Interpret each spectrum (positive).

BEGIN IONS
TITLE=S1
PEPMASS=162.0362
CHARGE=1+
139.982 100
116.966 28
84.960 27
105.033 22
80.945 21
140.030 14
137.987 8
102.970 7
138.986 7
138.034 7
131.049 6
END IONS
Likely inorganic or metal-containing ion. Confidence 0.80. It comes off at 3.1 min.

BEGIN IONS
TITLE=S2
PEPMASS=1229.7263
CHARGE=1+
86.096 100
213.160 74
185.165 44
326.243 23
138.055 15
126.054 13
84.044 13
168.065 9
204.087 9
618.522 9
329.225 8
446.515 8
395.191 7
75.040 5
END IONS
By mass alone: 86.096 C5H12N+, 84.044 C4H6NO+. Commonly read as 86.096 (leucine or isoleucine immonium), though other structures fit. No formula scored well. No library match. It comes off at 3.2 min.

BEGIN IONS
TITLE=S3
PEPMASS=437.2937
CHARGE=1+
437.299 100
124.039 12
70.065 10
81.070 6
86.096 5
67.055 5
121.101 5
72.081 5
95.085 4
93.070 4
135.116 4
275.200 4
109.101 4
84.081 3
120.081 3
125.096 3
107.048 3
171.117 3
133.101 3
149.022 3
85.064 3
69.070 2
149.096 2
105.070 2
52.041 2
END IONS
By mass alone: 171.117 C13H15+, 135.116 C10H15+, 133.101 C10H13+, 121.101 C9H13+, 120.081 C8H10N+, 109.101 C8H13+, 105.070 C8H9+, 95.085 C7H11+, 93.070 C7H9+, 86.096 C5H12N+, 84.081 C5H10N+, 81.070 C6H9+, 72.081 C4H10N+, 70.065 C4H8N+, 69.070 C5H9+, 67.055 C5H7+. Commonly read as 120.081 (phenylalanine immonium), 86.096 (leucine or isoleucine immonium), 84.081 (lysine or pipecolate immonium), though other structures fit. No formula scored well. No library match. It comes off at 3.2 min.

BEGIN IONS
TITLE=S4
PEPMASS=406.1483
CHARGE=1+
371.112 100 C20H19O7+ (loss of H2O + NH3)
203.070 55 C12H11O3+
149.060 53 C9H9O2+
195.065 50 C10H11O4+
161.060 39 C10H9O2+
285.113 30 C17H17O4+
311.091 29 C18H15O5+ (loss of C2H9NO3)
353.247 27
327.123 22 C19H19O5+ (loss of CH5NO3)
81.070 22 C6H9+
95.086 20 C7H11+
372.116 19
371.257 18
107.086 17 C8H11+
389.268 17
157.101 16 C12H13+
135.117 16 C10H15+
335.234 14
109.101 14 C8H13+
121.065 14 C8H9O+
169.086 13 C9H13O3+
93.070 13 C7H9+
388.210 13
105.070 13 C8H9+
147.116 11 C11H15+
145.101 11 C11H13+
159.116 11 C12H15+
121.101 11 C9H13+
137.060 11 C8H9O2+
133.101 10 C10H13+
119.085 10 C9H11+
173.132 10 C13H17+
221.080 10 C12H13O4+
167.107 10 C10H15O2+
161.132 9 C12H17+
253.085 9 C16H13O3+
END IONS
Ion C20H24NO8+, likely [M+NH4]+ of C20H20O8; structure open. This scan alone may not settle the call. Confidence 0.90. It comes off at 3.3 min.

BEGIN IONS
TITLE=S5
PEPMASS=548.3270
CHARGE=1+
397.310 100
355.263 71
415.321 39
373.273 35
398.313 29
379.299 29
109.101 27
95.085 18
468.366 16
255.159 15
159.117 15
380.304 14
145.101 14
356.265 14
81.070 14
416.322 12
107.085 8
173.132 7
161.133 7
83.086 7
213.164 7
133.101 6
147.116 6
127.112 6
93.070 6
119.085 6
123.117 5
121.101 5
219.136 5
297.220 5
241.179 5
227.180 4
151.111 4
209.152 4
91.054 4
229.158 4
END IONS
Ion formula probably C27H50NO8S+. It comes off at 3.7 min.

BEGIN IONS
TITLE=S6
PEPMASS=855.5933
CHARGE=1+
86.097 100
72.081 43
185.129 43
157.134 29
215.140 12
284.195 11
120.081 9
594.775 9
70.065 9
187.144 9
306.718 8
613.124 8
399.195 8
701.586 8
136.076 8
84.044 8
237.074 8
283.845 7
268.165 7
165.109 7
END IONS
By mass alone: 157.134 C8H17N2O+, 136.076 C8H10NO+, 120.081 C8H10N+, 86.097 C5H12N+, 84.044 C4H6NO+, 72.081 C4H10N+, 70.065 C4H8N+. Commonly read as 86.097 (leucine or isoleucine immonium), though other structures fit. No formula scored well. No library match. It comes off at 4.3 min.

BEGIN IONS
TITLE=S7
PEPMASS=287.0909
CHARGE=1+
287.091 100 C16H15O5+ (precursor)
167.034 67 C8H7O4+
147.044 53 C9H7O2+
106.086 19
57.070 9 C4H9+
88.076 6
148.047 3
168.037 3
71.086 3
95.086 3
81.070 3 C6H9+
113.059 3 C6H9O2+
119.049 2
109.101 2
185.045 2
85.101 2
70.065 2
161.132 2
END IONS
Likely Sakuranetin, COc1cc(O)c2c(c1)OC(c1ccc(O)cc1)CC2=O (C16H14O5, [M+H]+). Likely class: Flavonoids. Confidence 0.71. It comes off at 4.4 min.
Possible structures for C16H14O5 [M+H]+ (probability): Sakuranetin, COc1cc(O)c2c(c1)OC(c1ccc(O)cc1)CC2=O (71%); something else (29%)

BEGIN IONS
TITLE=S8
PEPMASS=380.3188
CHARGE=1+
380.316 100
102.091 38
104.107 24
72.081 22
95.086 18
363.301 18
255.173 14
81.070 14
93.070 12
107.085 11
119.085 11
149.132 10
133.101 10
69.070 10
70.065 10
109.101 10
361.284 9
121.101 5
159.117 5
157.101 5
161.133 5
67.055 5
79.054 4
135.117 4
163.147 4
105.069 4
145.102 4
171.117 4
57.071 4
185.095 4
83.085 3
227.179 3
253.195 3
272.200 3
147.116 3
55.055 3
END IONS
By mass alone: 171.117 C13H15+, 161.133 C12H17+, 159.117 C12H15+, 157.101 C12H13+, 149.132 C11H17+, 147.116 C11H15+, 145.102 C11H13+, 135.117 C10H15+, 133.101 C10H13+, 121.101 C9H13+, 119.085 C9H11+, 109.101 C8H13+, 107.085 C8H11+, 105.069 C8H9+, 104.107 C5H14NO+, 95.086 C7H11+, 93.070 C7H9+, 83.085 C6H11+, 81.070 C6H9+, 79.054 C6H7+, 72.081 C4H10N+, 70.065 C4H8N+, 69.070 C5H9+, 67.055 C5H7+, 57.071 C4H9+, 55.055 C4H7+. Commonly read as 104.107 (choline), 70.065 (proline immonium), though other structures fit. No formula scored well. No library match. It comes off at 4.6 min.

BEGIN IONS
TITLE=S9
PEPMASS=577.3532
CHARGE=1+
577.353 100 C40H46N2Na+ (precursor)
277.089 54 C21H11N+•
485.307 15
95.085 14 C7H11+
109.101 10 C8H13+
81.070 6 C6H9+
140.067 5
121.101 5 C9H13+
486.310 5
119.085 5 C9H11+
135.116 5 C10H15+
93.070 4 C7H9+
123.117 4 C9H15+
175.148 4 C13H19+
97.101 4 C7H13+
83.085 4 C6H11+
67.054 3 C5H7+
165.093 3
147.117 3 C11H15+
99.081 3
278.093 3
139.111 3
105.070 3 C8H9+
107.085 3 C8H11+
69.070 3 C5H9+
321.276 3
179.799 3
84.044 3
155.106 3
278.843 3
111.080 3
221.005 3
71.086 3 C5H11+
216.819 3
73.070 2
END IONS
Ion formula probably C40H46N2Na+. Another ion of the same compound would help confirm this. Confidence 0.57. It comes off at 5.0 min.

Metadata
Sample origin: Mus musculus
Instrument: Q Exactive
Method: C18 UHPLC, Q Exactive, positive mode
Strain: C57BL/6N
Material: feces
Data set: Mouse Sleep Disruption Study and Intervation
Keywords: Sleep Disruption
